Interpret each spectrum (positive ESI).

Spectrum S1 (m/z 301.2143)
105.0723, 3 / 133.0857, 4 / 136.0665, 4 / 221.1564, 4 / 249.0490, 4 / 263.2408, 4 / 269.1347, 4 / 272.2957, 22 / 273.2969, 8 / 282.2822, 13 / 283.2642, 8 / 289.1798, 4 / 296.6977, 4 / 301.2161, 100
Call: Ion formula C18H30NaO2+; adduct and structure open. Another ion of the same compound would help confirm this. Retention time: 581 s.

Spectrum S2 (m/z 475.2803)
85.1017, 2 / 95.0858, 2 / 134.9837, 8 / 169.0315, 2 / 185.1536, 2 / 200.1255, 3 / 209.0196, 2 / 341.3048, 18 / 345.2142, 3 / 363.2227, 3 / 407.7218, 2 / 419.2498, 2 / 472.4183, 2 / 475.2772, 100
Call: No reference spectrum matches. Formula: undetermined. Low-mass fragments fit 95.0858 C7H11+, 85.1017 C6H13+. Retention time: 628 s.

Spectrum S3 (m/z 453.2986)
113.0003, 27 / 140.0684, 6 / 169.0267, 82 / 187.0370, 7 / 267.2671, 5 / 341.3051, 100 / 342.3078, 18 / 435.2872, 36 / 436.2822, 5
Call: Tentatively CCCCCCCCCCCCCCCCCC(=O)OCC(O)COP(=O)(O)OC or a related isomer (C22H45O7P, [M+H]+). Likely class: Glycerophospholipids. Retention time: 630 s.
Structure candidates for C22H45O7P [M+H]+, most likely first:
CCCCCCCCCCCCCCCCCC(=O)OCC(O)COP(=O)(O)OC: 38%
CCCCCCCCCCCCCCCCCC(=O)OC(CO)COP(=O)(O)OC (in silico): 3%
other: 59%
Fragment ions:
435.2872: C22H44O6P+
341.3051: C21H41O3+
187.0370: C4H12O6P+
169.0267: C4H10O5P+
113.0003: CH6O4P+

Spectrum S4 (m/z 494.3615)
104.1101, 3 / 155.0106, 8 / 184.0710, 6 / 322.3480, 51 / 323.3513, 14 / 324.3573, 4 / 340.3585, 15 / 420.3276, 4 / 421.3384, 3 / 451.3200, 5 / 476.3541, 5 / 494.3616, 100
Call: Ion C25H53NO6P+, likely [M+H]+ of C25H52NO6P; structure open. Likely class: Glycerophospholipids. A better scan would help confirm this. Retention time: 602 s.
Fragment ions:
494.3616: C25H53NO6P+ precursor
451.3200: C23H48O6P+
340.3585: C22H46NO+
322.3480: C22H44N+
155.0106: C3H8O5P+

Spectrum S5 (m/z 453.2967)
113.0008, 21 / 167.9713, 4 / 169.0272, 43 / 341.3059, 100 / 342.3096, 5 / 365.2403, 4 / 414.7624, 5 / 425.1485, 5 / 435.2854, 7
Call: Tentatively CCCCCCCCCCCCCCCCCC(=O)OCC(O)COP(=O)(O)OC or a related isomer (C22H45O7P, [M+H]+). Likely class: Glycerophospholipids. Retention time: 623 s.
Structure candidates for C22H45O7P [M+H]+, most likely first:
CCCCCCCCCCCCCCCCCC(=O)OCC(O)COP(=O)(O)OC: 36%
CCCCCCCCCCCCCCCCCC(=O)OC(CO)COP(=O)(O)OC (in silico): 3%
other: 61%
Fragment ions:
341.3059: C21H41O3+
169.0272: C4H10O5P+
113.0008: CH6O4P+

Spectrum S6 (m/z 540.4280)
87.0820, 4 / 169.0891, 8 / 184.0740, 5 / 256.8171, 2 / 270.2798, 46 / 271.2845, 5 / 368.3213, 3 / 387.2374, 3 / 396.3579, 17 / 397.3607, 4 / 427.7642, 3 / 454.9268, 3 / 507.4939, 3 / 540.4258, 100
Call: Tentative composition C31H58NO6+. A better scan would help confirm this. Retention time: 584 s.
Fragment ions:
540.4258: C31H58NO6+ precursor
270.2798: C17H36NO+
184.0740: C9H12O4+•
169.0891: C12H11N+•

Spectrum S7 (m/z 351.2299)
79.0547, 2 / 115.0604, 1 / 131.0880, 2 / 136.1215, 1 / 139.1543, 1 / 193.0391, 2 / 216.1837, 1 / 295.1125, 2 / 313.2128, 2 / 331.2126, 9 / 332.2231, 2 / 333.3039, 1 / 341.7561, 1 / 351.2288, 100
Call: Ion formula C22H32NaO2+; adduct and structure open. Another ion of the same compound would help confirm this. Retention time: 600 s.

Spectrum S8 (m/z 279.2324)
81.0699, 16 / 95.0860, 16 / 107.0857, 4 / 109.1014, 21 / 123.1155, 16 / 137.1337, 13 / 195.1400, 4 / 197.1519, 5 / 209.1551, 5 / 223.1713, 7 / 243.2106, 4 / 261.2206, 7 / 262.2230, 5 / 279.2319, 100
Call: Ion formula C18H31O2+; adduct and structure open. Likely class: Fatty Acyls. Retention time: 582 s.
Fragment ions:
279.2319: C18H31O2+ precursor
243.2106: C18H27+
209.1551: C13H21O2+
137.1337: C10H17+
109.1014: C8H13+
107.0857: C8H11+
95.0860: C7H11+
81.0699: C6H9+

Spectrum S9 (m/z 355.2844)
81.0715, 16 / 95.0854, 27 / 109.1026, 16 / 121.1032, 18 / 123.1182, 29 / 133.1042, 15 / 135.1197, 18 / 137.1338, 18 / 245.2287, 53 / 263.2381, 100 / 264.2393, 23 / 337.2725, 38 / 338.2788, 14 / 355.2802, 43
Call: Ion formula C21H39O4+; adduct and structure open. A better scan would help confirm this. Retention time: 578 s.

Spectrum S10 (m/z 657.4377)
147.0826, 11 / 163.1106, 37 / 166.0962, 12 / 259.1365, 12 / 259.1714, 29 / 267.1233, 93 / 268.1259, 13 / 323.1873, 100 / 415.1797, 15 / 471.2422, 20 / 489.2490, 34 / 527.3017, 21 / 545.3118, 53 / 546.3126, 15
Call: Ion C39H61O8+, likely [M+H]+ of C39H60O8; structure open. Another ion of the same compound would help confirm this. Retention time: 623 s.
Fragment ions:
545.3118: C31H45O8+
527.3017: C31H43O7+
489.2490: C27H37O8+
323.1873: C18H27O5+
267.1233: C14H19O5+

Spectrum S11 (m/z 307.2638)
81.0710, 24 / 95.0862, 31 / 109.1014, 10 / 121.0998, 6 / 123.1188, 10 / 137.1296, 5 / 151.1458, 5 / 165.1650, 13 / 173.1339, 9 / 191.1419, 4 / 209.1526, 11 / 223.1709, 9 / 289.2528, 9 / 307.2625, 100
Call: Likely the lipid FA 20:3 (C20H34O2, [M+H]+). Retention time: 628 s.
Fragment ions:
307.2625: C20H35O2+ precursor
289.2528: C20H33O+
165.1650: C12H21+
109.1014: C8H13+
95.0862: C7H11+
81.0710: C6H9+

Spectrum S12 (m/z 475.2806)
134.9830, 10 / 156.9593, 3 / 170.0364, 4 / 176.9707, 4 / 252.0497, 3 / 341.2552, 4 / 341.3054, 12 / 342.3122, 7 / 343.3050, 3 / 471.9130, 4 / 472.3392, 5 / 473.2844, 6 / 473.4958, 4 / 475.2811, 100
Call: Ion formula C22H45NaO7P+; adduct and structure open. A better scan would help confirm this. Retention time: 626 s.

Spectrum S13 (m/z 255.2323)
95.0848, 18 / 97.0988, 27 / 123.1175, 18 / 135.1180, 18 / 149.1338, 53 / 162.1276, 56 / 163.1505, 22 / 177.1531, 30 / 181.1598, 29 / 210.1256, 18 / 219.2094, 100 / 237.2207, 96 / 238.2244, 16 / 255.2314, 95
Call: Ion formula C16H31O2+; adduct and structure open. A better scan would help confirm this. Retention time: 597 s.

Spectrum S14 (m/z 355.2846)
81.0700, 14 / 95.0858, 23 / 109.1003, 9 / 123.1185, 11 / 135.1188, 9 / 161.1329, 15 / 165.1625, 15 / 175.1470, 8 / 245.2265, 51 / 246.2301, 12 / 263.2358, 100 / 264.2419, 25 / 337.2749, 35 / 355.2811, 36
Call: Ion formula C21H39O4+; adduct and structure open. A better scan would help confirm this. Retention time: 576 s.

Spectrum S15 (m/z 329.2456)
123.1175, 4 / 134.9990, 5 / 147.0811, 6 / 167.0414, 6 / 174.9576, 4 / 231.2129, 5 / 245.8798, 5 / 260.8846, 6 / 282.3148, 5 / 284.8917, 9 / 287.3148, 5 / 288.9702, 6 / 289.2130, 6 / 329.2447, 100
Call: Tentative composition C20H34NaO2+. A better scan would help confirm this. Retention time: 627 s.

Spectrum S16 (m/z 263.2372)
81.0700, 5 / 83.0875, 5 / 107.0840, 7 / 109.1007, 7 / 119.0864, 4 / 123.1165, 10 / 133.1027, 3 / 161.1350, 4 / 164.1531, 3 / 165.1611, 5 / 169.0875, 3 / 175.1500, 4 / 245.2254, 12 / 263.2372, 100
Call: Ion formula C18H31O+; adduct and structure open. May be an in-source fragment. Retention time: 611 s.

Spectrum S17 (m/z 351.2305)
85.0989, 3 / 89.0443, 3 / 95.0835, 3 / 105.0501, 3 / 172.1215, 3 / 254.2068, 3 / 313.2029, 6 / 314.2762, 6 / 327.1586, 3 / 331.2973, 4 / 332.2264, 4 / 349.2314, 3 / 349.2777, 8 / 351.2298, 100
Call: Tentative composition C22H32NaO2+. Another ion of the same compound would help confirm this. Retention time: 599 s.

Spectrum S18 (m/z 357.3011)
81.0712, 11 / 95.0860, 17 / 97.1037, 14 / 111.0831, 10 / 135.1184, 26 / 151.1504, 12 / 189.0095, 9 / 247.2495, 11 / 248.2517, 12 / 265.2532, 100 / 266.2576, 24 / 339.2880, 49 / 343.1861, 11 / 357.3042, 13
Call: Ion formula C21H41O4+; adduct and structure open. A better scan would help confirm this. Retention time: 606 s.

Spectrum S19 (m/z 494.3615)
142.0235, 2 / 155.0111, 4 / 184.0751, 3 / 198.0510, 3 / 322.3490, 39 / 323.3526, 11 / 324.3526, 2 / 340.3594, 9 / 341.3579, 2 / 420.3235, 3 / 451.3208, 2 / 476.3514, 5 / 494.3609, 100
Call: Ion formula C25H53NO6P+; adduct and structure open. Retention time: 601 s.

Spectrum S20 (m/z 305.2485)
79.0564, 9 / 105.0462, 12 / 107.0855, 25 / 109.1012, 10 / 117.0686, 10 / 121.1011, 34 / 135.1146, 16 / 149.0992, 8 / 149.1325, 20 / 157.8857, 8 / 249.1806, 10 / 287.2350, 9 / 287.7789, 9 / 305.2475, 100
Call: Ion formula C20H33O2+; adduct and structure open. Retention time: 599 s.

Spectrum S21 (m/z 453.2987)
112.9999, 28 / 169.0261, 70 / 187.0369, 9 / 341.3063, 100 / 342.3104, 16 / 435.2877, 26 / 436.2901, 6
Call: Tentatively CCCCCCCCCCCCCCCCCC(=O)OCC(O)COP(=O)(O)OC or a related isomer (C22H45O7P, [M+H]+). Likely class: Glycerophospholipids. Retention time: 629 s.
Structure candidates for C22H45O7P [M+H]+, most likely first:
CCCCCCCCCCCCCCCCCC(=O)OCC(O)COP(=O)(O)OC: 38%
CCCCCCCCCCCCCCCCCC(=O)OC(CO)COP(=O)(O)OC (in silico): 3%
other: 59%
Fragment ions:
435.2877: C22H44O6P+
341.3063: C21H41O3+
187.0369: C4H12O6P+
169.0261: C4H10O5P+
112.9999: CH6O4P+

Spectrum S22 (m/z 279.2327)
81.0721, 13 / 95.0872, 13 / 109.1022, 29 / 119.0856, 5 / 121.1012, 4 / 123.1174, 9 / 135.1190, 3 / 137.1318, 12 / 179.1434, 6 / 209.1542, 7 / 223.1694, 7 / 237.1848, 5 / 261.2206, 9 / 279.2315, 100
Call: Ion C18H31O2+, likely [M+H]+ of C18H30O2; structure open. A better scan would help confirm this. Retention time: 579 s.
Fragment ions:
279.2315: C18H31O2+ precursor
237.1848: C15H25O2+
223.1694: C14H23O2+
209.1542: C13H21O2+
179.1434: C12H19O+
123.1174: C9H15+
121.1012: C9H13+
119.0856: C9H11+
109.1022: C8H13+

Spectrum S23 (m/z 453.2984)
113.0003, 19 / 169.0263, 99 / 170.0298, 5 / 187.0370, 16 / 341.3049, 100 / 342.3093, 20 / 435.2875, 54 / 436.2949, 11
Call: Tentatively CCCCCCCCCCCCCCCCCC(=O)OCC(O)COP(=O)(O)OC or a related isomer (C22H45O7P, [M+H]+). Likely class: Glycerophospholipids. Retention time: 632 s.
Structure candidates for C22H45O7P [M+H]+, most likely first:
CCCCCCCCCCCCCCCCCC(=O)OCC(O)COP(=O)(O)OC: 38%
CCCCCCCCCCCCCCCCCC(=O)OC(CO)COP(=O)(O)OC (in silico): 3%
other: 59%
Fragment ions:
435.2875: C22H44O6P+
341.3049: C21H41O3+
187.0370: C4H12O6P+
169.0263: C4H10O5P+
113.0003: CH6O4P+

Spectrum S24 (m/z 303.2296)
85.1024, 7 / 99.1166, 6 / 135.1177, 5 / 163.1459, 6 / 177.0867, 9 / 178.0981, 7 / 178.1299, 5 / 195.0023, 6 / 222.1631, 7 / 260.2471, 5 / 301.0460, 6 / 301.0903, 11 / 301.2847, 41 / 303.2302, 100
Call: Tentative composition C18H32NaO2+. A better scan would help confirm this. Retention time: 614 s.

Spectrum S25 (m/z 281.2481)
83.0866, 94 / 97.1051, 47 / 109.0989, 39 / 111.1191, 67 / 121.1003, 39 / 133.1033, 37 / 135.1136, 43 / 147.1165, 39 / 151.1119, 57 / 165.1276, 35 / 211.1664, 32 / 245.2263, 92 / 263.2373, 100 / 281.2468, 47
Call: Ion formula C18H33O2+; adduct and structure open. A better scan would help confirm this. Retention time: 610 s.

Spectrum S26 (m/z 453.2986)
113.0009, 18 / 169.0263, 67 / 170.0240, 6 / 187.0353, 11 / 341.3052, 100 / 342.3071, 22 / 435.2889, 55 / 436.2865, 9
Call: Tentatively CCCCCCCCCCCCCCCCCC(=O)OCC(O)COP(=O)(O)OC or a related isomer (C22H45O7P, [M+H]+). Likely class: Glycerophospholipids. Retention time: 626 s.
Structure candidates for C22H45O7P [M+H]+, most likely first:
CCCCCCCCCCCCCCCCCC(=O)OCC(O)COP(=O)(O)OC: 37%
CCCCCCCCCCCCCCCCCC(=O)OC(CO)COP(=O)(O)OC (in silico): 3%
other: 60%
Fragment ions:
435.2889: C22H44O6P+
341.3052: C21H41O3+
169.0263: C4H10O5P+
113.0009: CH6O4P+

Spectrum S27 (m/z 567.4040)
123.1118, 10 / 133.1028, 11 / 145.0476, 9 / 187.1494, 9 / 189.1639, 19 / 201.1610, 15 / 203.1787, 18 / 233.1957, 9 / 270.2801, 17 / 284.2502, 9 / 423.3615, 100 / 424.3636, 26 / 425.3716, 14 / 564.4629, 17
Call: Tentative composition C36H55O5+. Retention time: 587 s.

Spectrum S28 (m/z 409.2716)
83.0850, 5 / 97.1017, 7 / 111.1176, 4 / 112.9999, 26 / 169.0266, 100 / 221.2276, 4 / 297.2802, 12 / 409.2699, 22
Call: Tentative composition C20H42O6P+. Retention time: 587 s.
Structure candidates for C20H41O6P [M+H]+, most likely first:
CCCCCCCCCCCCCCCC1OCC(COP(=O)(O)OC)O1 (in silico): 16%
other: 84%
Fragment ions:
409.2699: C20H42O6P+ precursor
297.2802: C19H37O2+
221.2276: C16H29+
169.0266: C4H10O5P+
112.9999: CH6O4P+
111.1176: C8H15+
97.1017: C7H13+
83.0850: C6H11+

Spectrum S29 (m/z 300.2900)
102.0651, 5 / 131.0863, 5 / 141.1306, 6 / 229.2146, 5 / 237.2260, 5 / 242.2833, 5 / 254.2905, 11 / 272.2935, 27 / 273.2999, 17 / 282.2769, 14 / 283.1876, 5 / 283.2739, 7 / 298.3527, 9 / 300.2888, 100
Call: Tentative composition C18H38NO2+. Retention time: 586 s.

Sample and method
Organism or sample type: Mus musculus
MS platform: Bruker impact HD (Q-TOF)
Preparation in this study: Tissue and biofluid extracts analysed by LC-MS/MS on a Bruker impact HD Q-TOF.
Study design: Metabolomics of maternal and fetal tissues and biofluids in a mouse maternal immune stimulation (MIA) model at embryonic day 17.5. Dams were injected with saline or poly(I:C), and many organs were sampled to study the fetomaternal metabolome and the microbiome's role.
Material: colon
Time: embryonic day 17.5
Treatment: saline (vehicle control)
Study: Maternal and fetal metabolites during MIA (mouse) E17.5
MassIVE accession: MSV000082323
